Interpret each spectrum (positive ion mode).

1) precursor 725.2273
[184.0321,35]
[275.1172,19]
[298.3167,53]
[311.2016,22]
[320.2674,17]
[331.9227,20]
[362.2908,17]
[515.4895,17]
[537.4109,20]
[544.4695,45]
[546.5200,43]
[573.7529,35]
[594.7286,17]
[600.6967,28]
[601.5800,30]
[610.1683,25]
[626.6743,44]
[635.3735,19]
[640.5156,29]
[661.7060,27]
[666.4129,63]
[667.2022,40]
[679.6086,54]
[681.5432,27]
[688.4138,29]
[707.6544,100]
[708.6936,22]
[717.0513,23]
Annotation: Ion formula probably C33H41O18+. Much of the strong signal is not assigned to this ion. Retention 21.5 min.

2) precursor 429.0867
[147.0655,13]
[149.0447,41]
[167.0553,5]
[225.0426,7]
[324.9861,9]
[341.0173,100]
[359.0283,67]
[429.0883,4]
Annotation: Likely siloxane background ion. (p = 0.95). Retention 21.6 min.

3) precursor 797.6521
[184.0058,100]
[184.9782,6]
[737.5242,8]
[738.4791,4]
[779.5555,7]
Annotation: Ion formula probably C46H90N2O6P+. This scan alone may not settle the call. Retention 21.6 min.

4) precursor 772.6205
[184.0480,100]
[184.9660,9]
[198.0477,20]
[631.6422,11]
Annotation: Ion formula probably C44H87NO7P+. This scan alone may not settle the call. Retention 21.7 min.

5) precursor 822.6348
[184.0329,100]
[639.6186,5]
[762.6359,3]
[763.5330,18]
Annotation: Ion formula probably C48H89NO7P+. This scan alone may not settle the call. Retention 21.8 min.

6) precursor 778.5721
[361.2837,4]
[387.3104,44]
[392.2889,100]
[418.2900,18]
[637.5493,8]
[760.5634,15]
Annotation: Ion formula C45H81NO7P+; adduct and structure open. This scan alone may not settle the call. Retention 21.8 min.

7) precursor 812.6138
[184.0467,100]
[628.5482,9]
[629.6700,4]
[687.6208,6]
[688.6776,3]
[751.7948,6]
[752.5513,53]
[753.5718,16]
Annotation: Ion formula C46H87NO8P+; adduct and structure open. This scan alone may not settle the call. Retention 21.9 min.

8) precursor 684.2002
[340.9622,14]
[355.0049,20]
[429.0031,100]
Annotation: Likely siloxane background ion. This scan alone may not settle the call. (p = 0.93). Retention 21.9 min.

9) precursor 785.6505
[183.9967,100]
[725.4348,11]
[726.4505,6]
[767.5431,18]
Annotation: Ion formula probably C45H90N2O6P+. Much of the strong signal is not assigned to this ion. Retention 21.9 min.

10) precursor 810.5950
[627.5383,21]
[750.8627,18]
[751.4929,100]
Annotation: Ion formula probably C44H86NNaO8P+. This scan alone may not settle the call. Much of the strong signal is not assigned to this ion. Retention 21.9 min.

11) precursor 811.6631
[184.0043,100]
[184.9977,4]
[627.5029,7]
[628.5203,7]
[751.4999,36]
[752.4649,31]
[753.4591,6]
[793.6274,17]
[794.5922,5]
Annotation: Ion formula probably C47H92N2O6P+. This scan alone may not settle the call. Retention 22.1 min.

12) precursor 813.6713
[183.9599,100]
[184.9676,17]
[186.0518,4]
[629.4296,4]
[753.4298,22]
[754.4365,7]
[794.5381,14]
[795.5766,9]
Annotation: Ion formula probably C47H92N2O6P+. What was isolated is the M+2 isotope of that ion. Retention 22.1 min.

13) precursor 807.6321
[146.9818,11] "C2H5NaO4P+"
[624.5689,100]
[625.5723,8]
[748.5618,41] "C42H80NNaO6P+ loss of C3H9N"
[749.5667,4]
[807.6355,4] "precursor"
Annotation: A weak lead: SM 40:2;O2, C45H89N2O6P, [M+Na]+. (p = 0.51). Retention 22.2 min.

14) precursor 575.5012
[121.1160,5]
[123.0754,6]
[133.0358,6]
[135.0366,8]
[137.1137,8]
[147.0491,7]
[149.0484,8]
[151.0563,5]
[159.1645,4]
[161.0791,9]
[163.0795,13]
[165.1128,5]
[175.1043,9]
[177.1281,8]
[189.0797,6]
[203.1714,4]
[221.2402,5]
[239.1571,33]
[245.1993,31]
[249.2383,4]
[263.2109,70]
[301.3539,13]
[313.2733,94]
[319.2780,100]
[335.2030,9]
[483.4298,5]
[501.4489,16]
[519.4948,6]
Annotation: Ion formula probably C37H67O4+. This scan alone may not settle the call. Much of the strong signal is not assigned to this ion. Retention 22.3 min.

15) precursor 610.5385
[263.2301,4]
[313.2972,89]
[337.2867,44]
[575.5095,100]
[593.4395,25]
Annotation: Ion formula probably C37H72NO5+. Retention 22.3 min.

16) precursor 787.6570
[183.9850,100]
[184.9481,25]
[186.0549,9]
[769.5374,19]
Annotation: Ion formula probably C45H90N2O6P+. What was isolated is the M+2 isotope of that ion. Retention 22.3 min.

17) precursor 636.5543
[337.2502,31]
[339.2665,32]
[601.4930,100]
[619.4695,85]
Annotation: Ion formula probably C39H74NO5+. This scan alone may not settle the call. Much of the strong signal is not assigned to this ion. Retention 22.4 min.

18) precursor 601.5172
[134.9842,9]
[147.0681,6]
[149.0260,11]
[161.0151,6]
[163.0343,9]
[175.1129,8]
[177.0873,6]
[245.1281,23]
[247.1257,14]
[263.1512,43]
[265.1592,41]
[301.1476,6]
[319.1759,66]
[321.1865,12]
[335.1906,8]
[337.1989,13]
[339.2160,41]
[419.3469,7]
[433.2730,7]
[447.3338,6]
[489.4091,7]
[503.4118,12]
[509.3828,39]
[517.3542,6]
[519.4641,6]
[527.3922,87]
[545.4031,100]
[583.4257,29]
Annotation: Ion formula probably C39H69O4+. This scan alone may not settle the call. Much of the strong signal is not assigned to this ion. Retention 22.4 min.

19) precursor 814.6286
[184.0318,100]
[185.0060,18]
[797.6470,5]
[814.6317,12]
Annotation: Ion C46H89NO8P+, likely [M+H]+ of C46H88NO8P; structure open. Likely class: Glycerophospholipids. This scan alone may not settle the call. (p = 0.88). Retention 22.4 min.

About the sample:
Species: Homo sapiens
Mass spectrometer: LTQ Velos ETD
Study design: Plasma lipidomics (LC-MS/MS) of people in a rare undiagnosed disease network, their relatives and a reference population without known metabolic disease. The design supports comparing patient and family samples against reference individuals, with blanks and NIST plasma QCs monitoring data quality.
Material: blood plasma
Clinical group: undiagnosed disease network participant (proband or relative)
Method: LC-MS/MS lipidomics positive mode
Study: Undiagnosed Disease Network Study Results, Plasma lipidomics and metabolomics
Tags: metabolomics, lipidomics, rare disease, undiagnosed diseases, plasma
